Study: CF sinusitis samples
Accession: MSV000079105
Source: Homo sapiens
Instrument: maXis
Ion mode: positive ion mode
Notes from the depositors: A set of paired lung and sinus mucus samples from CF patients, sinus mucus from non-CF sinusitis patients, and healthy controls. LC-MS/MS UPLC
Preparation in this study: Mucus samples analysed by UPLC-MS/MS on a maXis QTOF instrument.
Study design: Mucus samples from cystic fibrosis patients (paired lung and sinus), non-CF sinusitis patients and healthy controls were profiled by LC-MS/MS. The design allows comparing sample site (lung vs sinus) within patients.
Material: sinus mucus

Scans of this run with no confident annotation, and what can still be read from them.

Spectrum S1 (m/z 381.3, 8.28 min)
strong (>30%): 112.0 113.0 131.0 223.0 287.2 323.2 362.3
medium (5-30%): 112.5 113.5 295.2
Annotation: Ion formula C21H42NaO4+; adduct and structure open. This ion alone may not settle the call.

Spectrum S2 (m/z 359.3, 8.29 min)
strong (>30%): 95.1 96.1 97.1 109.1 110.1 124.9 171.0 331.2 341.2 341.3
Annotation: Tentative composition C21H43O4+. This scan alone may not settle the call.

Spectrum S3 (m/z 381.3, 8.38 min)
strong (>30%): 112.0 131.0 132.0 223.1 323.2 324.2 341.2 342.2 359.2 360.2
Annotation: Tentative composition C21H42NaO4+. This ion alone may not settle the call.

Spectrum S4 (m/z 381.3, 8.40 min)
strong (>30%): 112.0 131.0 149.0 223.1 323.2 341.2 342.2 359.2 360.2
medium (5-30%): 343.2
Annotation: Ion formula C21H42NaO4+; adduct and structure open. This ion alone may not settle the call.

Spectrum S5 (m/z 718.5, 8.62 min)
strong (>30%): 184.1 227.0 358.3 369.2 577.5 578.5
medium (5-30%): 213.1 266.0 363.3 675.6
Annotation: Ion formula C39H77NO8P+; adduct and structure open. This scan alone may not settle the call.

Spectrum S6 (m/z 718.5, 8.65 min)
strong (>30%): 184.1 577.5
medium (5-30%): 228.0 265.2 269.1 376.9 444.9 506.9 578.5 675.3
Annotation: Ion formula C39H77NO8P+; adduct and structure open. This scan alone may not settle the call.

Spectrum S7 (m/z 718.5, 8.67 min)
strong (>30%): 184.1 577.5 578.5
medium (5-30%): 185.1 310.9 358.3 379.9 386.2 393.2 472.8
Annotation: Ion formula C39H77NO8P+; adduct and structure open. This scan alone may not settle the call.

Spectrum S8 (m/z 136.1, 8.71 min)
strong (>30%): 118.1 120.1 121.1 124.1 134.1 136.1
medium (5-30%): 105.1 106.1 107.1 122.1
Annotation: Ion formula C9H14N+; adduct and structure open. This scan alone may not settle the call.

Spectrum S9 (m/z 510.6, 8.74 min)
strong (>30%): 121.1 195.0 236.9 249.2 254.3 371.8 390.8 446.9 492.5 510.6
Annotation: Tentative composition C34H72NO+. This scan alone may not settle the call.

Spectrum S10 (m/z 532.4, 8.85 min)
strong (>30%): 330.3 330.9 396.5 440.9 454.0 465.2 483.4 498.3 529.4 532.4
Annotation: Tentative composition C30H50N3O3S+. This ion alone may not settle the call.

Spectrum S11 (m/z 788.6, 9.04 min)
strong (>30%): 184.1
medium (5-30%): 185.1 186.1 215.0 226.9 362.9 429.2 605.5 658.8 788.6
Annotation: C44H87NO8P+; most likely C44H86NO8P as [M+H]+. No structure assigned. This scan alone may not settle the call.

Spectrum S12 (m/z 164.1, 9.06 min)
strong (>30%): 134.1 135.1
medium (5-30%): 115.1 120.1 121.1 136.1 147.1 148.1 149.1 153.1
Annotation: Ion formula C11H18N+; adduct and structure open. This scan alone may not settle the call.

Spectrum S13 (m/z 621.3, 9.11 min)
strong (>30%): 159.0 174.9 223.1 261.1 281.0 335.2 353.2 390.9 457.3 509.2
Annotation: Ion formula C33H51O7P2+; adduct and structure open. This scan alone may not settle the call.

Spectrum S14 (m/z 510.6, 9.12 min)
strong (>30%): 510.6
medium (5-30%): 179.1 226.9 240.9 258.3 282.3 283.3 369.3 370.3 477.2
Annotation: Tentative composition C34H72NO+. This scan alone may not settle the call.

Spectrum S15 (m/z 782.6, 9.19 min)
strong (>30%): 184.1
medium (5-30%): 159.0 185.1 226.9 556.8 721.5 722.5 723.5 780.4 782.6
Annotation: Tentative composition C42H82NNaO8P+. This scan alone may not settle the call.

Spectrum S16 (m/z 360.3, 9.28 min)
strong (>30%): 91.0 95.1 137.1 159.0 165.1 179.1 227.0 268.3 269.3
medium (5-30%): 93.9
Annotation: Ion formula C22H43NNaO+; adduct and structure open. This ion alone may not settle the call.

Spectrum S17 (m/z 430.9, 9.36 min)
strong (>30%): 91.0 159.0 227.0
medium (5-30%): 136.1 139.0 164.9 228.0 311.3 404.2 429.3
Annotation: Reads as inorganic or metal-containing ion. This scan alone may not settle the call.

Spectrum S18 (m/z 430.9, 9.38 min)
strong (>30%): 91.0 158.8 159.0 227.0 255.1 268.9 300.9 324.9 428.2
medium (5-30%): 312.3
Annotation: Reads as inorganic or metal-containing ion. This scan alone may not settle the call.

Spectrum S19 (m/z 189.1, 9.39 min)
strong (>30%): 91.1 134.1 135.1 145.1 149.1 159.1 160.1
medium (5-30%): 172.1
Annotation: Ion formula C12H17N2+; adduct and structure open. This scan alone may not settle the call.

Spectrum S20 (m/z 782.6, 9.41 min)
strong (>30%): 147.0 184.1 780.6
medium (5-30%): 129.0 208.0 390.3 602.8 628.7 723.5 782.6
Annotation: Tentative composition C44H81NO8P+. This scan alone may not settle the call.

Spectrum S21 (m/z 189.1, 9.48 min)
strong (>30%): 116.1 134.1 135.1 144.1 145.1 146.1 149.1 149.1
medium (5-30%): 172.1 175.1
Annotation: Ion formula C12H17N2+; adduct and structure open. This scan alone may not settle the call.

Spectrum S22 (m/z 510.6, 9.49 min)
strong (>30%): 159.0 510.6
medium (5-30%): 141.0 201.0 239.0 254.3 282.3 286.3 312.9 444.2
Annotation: Tentative composition C34H72NO+. This spectrum alone may not be enough to confirm it.

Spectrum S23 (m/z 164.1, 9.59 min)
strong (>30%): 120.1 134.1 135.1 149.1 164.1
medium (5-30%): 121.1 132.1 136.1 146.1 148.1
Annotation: Tentative composition C11H18N+. This scan alone may not settle the call.

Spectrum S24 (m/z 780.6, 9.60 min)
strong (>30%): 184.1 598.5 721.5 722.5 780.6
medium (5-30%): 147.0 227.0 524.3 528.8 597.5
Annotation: Tentative composition C42H80NNaO8P+. This scan alone may not settle the call.

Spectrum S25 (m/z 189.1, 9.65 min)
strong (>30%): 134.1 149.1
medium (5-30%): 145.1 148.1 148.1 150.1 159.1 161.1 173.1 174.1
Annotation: Ion formula C12H17N2+; adduct and structure open. This scan alone may not settle the call.

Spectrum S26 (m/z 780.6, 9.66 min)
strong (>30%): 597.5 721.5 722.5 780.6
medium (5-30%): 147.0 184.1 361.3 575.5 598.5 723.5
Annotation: Tentative composition C44H79NO8P+. This scan alone may not settle the call.

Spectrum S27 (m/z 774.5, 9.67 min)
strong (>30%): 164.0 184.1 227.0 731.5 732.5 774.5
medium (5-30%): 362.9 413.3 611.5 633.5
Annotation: Tentative composition C43H78NNaO7P+. This ion alone may not settle the call.

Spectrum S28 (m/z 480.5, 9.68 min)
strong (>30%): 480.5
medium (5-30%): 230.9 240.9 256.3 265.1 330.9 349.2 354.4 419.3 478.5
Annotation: Tentative composition C32H66NO+. This scan alone may not settle the call.

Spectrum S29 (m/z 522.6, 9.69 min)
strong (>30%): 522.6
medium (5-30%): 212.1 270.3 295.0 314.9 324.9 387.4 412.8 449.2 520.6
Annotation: Tentative composition C36H76N+. This scan alone may not settle the call.

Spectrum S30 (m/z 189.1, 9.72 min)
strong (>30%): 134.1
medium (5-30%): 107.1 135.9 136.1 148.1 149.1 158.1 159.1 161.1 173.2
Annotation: Ion formula C12H17N2+; adduct and structure open. This scan alone may not settle the call.
